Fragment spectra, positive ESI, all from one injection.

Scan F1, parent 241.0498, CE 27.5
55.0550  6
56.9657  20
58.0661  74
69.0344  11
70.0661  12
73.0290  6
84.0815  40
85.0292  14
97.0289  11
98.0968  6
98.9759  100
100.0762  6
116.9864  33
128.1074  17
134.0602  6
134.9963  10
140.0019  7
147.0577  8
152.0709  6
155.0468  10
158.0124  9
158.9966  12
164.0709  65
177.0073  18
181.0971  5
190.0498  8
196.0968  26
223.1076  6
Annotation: Probably not a sample metabolite as such: calcium adduct ion, CaC8H13N2O4+.

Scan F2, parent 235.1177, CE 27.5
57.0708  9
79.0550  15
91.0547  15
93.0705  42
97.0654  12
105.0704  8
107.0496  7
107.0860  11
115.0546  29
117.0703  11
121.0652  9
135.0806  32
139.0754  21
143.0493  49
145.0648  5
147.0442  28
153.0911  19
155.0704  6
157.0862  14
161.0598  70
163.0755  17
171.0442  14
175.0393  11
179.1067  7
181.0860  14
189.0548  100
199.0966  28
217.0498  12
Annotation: Assigned ions: 147.0442 C9H7O2+, 135.0806 C9H11O+, 115.0546 C9H7+, 93.0705 C7H9+. Best ion formula, uncertain: C10H19O6+.

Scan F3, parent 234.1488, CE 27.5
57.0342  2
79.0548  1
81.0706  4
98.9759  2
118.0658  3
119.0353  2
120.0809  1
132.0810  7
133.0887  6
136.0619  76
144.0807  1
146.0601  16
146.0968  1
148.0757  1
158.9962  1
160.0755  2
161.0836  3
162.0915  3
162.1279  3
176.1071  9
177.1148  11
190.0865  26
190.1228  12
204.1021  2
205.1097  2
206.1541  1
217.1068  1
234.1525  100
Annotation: Fragments with one fitting formula: 146.0601 C9H8NO+, 132.0810 C9H10N+, 81.0706 C6H9+.

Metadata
Organism listed for the study: Melia azedarach
Mass spectrometer: Q Exactive
Study: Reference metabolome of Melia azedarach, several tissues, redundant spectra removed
